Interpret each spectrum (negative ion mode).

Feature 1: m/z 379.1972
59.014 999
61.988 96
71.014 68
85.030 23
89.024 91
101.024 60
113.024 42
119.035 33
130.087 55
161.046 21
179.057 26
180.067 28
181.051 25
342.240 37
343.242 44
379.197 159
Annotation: Ion C17H31O9-, likely [M-H]- of C17H32O9; structure open. Estimated probability 0.83. Energy setting: 27.5.
Peak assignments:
379.197: C17H31O9- precursor
113.024: C5H5O3-
101.024: C4H5O3-
89.024: C3H5O3-
71.014: C3H3O2-
59.014: C2H3O2-
Possible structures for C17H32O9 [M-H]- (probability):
CC(CCCCCCC(O)CC(=O)O)OC1OC(CO)C(O)C(O)C1O (in silico) (0.06)
O=C(O)CC(O)CCCCCCCCOC1OC(CO)C(O)C(O)C1O (in silico) (0.04)
other (0.90)

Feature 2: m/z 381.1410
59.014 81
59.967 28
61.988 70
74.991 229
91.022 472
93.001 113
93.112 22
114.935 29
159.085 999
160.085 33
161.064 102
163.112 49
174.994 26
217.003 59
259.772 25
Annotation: Low-mass fragments fit 59.014 C2H3O2-. Ranked ion formulas (unconfirmed): C19H26ClN2O2S- 0.16. Energy setting: 27.5.

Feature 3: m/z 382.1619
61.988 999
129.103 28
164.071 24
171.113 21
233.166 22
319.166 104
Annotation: Ranked ion formulas (unconfirmed): C17H24N3O7- 0.88. Energy setting: 27.5.

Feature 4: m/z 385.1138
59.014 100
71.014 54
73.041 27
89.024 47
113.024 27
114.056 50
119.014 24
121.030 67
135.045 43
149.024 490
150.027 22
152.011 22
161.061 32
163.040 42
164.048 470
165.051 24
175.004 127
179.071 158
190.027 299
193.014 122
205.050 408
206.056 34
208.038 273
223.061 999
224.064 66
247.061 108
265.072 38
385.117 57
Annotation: Ion C17H21O10-, likely [M-H]- of C17H22O10; structure open. Likely class: Cinnamic acids and derivatives. Estimated probability 0.97. Energy setting: 27.5.
Peak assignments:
385.117: C17H21O10- precursor
247.061: C13H11O5- loss of C4H10O5
223.061: C11H11O5- loss of C6H10O5
208.038: C10H8O5-•
205.050: C11H9O4- loss of C6H12O6
193.014: C9H5O5- loss of C8H16O5
190.027: C10H6O4-•
179.071: C10H11O3-
164.048: C9H8O3-•
163.040: C9H7O3-
149.024: C8H5O3-
135.045: C8H7O2-
121.030: C7H5O2-
89.024: C3H5O3-
71.014: C3H3O2-
59.014: C2H3O2-
Possible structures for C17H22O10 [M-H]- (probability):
Sinapoylhexoside, COc1cc(C=CC(=O)OC2OC(CO)C(O)C(O)C2O)cc(OC)c1O (0.08)
COc1cc(C=CC(=O)OC2C(CO)OC(O)C(O)C2O)cc(OC)c1O (0.03)
COc1cc(C=CC(=O)OC2C(O)OC(CO)C(O)C2O)cc(OC)c1O (in silico) (0.03)
other (0.86)

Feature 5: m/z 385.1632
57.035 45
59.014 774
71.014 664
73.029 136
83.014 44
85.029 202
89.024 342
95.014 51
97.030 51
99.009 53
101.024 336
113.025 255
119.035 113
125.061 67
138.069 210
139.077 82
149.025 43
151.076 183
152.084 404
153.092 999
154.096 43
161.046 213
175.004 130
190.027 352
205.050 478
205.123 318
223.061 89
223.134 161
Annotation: Ranked ion formulas (unconfirmed): C15H30O9P- 0.62. Assuming C15H30O9P-: main product ions: 223.134 C13H19O3-, 205.123 C13H17O2-, 205.050 C11H9O4-, 161.046 C6H9O5-, 153.092 C9H13O2-, 151.076 C9H11O2-, 149.025 C8H5O3-, 139.077 C8H11O2-, 125.061 C7H9O2-, 119.035 C4H7O4-, 113.025 C5H5O3-, 101.024 C4H5O3-, 99.009 C4H3O3-, 97.030 C5H5O2-, 95.014 C5H3O2-, 89.024 C3H5O3-, 85.029 C4H5O2-, 83.014 C4H3O2-, 73.029 C3H5O2-, 71.014 C3H3O2-, 59.014 C2H3O2-, 57.035 C3H5O-. Energy setting: 27.5.

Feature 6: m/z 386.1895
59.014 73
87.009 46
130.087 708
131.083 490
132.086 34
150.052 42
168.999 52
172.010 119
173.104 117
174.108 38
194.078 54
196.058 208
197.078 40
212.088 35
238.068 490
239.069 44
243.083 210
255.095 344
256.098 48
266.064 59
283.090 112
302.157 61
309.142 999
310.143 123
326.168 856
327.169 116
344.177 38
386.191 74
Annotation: Neutral losses: C2H4O2 to 326.168. Low-mass fragments fit 173.104 C6H13N4O2-, 131.083 C5H11N2O2-, 130.087 C6H12NO2-, 59.014 C2H3O2-. Energy setting: 27.5.

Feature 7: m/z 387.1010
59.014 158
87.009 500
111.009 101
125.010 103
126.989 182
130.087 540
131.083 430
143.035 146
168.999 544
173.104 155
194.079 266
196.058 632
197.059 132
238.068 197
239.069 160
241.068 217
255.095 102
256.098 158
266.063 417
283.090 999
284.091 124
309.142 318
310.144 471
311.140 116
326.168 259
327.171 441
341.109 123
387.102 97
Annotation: Low-mass fragments fit 173.104 C6H13N4O2-, 143.035 C6H7O4-, 131.083 C5H11N2O2-, 130.087 C6H12NO2-, 111.009 C5H3O3-, 87.009 C3H3O3-, 59.014 C2H3O2-. Energy setting: 27.5.

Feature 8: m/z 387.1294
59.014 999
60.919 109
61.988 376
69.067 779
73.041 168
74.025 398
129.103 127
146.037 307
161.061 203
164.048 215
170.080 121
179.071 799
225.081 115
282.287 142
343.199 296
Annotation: Best ion formula, uncertain: C17H23O10-. Energy setting: 27.5.

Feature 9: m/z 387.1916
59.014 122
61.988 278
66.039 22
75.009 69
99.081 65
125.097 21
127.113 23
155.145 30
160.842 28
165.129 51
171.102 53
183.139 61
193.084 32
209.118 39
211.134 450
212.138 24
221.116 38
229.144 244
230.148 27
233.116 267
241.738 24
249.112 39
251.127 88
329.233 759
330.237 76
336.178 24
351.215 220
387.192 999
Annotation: Neutral losses: HCl to 351.215. Low-mass fragments fit 165.129 C11H17O-, 99.081 C6H11O-, 75.009 C2H3O3-, 59.014 C2H3O2-. Energy setting: 27.5.

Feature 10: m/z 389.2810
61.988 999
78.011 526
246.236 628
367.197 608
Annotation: Best ion formula, uncertain: C23H37N2O3-. Estimated probability 0.70. Energy setting: 27.5.
Peak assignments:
246.236: C18H30-•

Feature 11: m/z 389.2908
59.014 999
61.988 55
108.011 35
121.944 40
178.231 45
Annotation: Ion C21H41O6-, likely [M-H]- of C21H42O6; structure open. Estimated probability 0.71. Energy setting: 27.5.
Peak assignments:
59.014: C2H3O2-

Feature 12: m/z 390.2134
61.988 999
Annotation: Ranked ion formulas (unconfirmed): C18H32NO8- 0.88. Energy setting: 27.5.

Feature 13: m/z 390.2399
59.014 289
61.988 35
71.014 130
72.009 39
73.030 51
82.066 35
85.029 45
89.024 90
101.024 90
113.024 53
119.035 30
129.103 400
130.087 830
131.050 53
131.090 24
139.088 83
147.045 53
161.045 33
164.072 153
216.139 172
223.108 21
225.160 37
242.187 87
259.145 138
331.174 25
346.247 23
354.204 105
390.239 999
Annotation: Tentatively Leu-Leu-Phe, CC(C)CC(N)C(=O)NC(CC(C)C)C(=O)NC(Cc1ccccc1)C(=O)O or a related isomer (C21H33N3O4, [M-H]-). Estimated probability 0.50. Energy setting: 27.5.
Peak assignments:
390.239: C21H32N3O4- precursor
259.145: C15H19N2O2- loss of C6H13NO2
242.187: C12H24N3O2- loss of C9H8O2
225.160: C12H21N2O2- loss of C9H11NO2
216.139: C14H18NO- loss of C7H14N2O3
164.072: C9H10NO2-
147.045: C9H7O2-
139.088: C7H11N2O-
131.050: C9H7O-
130.087: C6H12NO2-
129.103: C6H13N2O-
113.024: C5H5O3-
101.024: C4H5O3-
89.024: C3H5O3-
85.029: C4H5O2-
82.066: C5H8N-
73.030: C3H5O2-
72.009: C2H2NO2-
71.014: C3H3O2-
59.014: C2H3O2-

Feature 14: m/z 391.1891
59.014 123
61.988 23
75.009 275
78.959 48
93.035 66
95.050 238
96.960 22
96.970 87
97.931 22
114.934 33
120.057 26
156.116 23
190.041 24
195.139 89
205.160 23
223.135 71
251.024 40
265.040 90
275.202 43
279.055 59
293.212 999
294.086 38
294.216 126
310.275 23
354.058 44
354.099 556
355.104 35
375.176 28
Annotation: Neutral losses: H3PO4 to 293.212. Low-mass fragments fit 95.050 C6H7O-, 93.035 C6H5O-, 75.009 C2H3O3-, 59.014 C2H3O2-. Energy setting: 27.5.

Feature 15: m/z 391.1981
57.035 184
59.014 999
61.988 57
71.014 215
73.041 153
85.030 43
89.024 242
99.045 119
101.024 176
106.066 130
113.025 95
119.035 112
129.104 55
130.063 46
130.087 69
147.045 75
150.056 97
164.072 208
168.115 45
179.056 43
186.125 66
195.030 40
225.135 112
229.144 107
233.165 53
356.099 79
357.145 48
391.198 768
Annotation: Ion C18H31O9-, likely [M-H]- of C18H32O9; structure open. Estimated probability 0.82. Energy setting: 27.5.
Peak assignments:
391.198: C18H31O9- precursor
229.144: C12H21O4- loss of C6H10O5
225.135: C9H21O6- loss of C9H10O3
195.030: C9H7O5- loss of C9H24O4
179.056: C6H11O6-
147.045: C9H7O2-
119.035: C4H7O4-
113.025: C5H5O3-
101.024: C4H5O3-
99.045: C5H7O2-
89.024: C3H5O3-
85.030: C4H5O2-
71.014: C3H3O2-
59.014: C2H3O2-
57.035: C3H5O-

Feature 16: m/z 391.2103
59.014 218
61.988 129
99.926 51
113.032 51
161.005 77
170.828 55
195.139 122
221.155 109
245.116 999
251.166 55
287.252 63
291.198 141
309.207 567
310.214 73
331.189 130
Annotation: Neutral losses: C2H4O2 to 331.189. Low-mass fragments fit 59.014 C2H3O2-. Energy setting: 27.5.

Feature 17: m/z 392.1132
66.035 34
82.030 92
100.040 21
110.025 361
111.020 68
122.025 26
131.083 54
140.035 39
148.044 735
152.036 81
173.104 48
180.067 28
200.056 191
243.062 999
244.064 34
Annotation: Ranked ion formulas (unconfirmed): C14H22N3O8S- 0.51. The first would be C14H23N3O8S as [M-H]-. Assuming C14H22N3O8S-: assigned ions: 243.062 C9H11N2O6-, 200.056 C8H10NO5-, 152.036 C7H6NO3-, 148.044 C5H10NO2S-, 131.083 C5H11N2O2-, 111.020 C4H3N2O2-, 110.025 C5H4NO2-, 82.030 C4H4NO-. Energy setting: 27.5.

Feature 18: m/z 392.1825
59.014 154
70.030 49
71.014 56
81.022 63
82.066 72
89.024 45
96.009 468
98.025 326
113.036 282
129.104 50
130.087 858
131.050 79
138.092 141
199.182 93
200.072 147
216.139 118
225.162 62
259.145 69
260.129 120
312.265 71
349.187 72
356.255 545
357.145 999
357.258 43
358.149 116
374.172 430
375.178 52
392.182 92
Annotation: Tentatively Asp-Phe-Ile, CCC(C)C(NC(=O)C(Cc1ccccc1)NC(=O)C(N)CC(=O)O)C(=O)O or a related isomer (C19H27N3O6, [M-H]-). Likely class: Polypeptides. Estimated probability 0.52. Energy setting: 27.5.
Peak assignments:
392.182: C19H26N3O6- precursor
374.172: C19H24N3O5- loss of H2O
357.145: C19H21N2O5- loss of H2O + NH3
260.129: C15H18NO3- loss of C4H8N2O3
259.145: C15H19N2O2- loss of C4H7NO4
225.162: C12H21N2O2- loss of C7H5NO4
216.139: C14H18NO- loss of C5H8N2O5
200.072: C12H10NO2- loss of C7H16N2O4
138.092: C8H12NO-
131.050: C9H7O-
130.087: C6H12NO2-
129.104: C6H13N2O-
113.036: C4H5N2O2-
98.025: C4H4NO2-
96.009: C4H2NO2-
89.024: C3H5O3-
82.066: C5H8N-
71.014: C3H3O2-
70.030: C3H4NO-
59.014: C2H3O2-
Possible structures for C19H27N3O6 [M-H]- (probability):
Asp-Phe-Leu, CC(C)CC(NC(=O)C(Cc1ccccc1)NC(=O)C(N)CC(=O)O)C(=O)O (0.30)
Asp-Phe-Ile, CCC(C)C(NC(=O)C(Cc1ccccc1)NC(=O)C(N)CC(=O)O)C(=O)O (0.18)
other (0.52)

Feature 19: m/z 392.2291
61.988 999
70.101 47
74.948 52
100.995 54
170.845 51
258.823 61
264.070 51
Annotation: Best ion formula, uncertain: C18H34NO8-. Estimated probability 0.81. Energy setting: 27.5.

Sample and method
Species named by the depositors: Pinellia ternata
Acquired on: Q Exactive
Project: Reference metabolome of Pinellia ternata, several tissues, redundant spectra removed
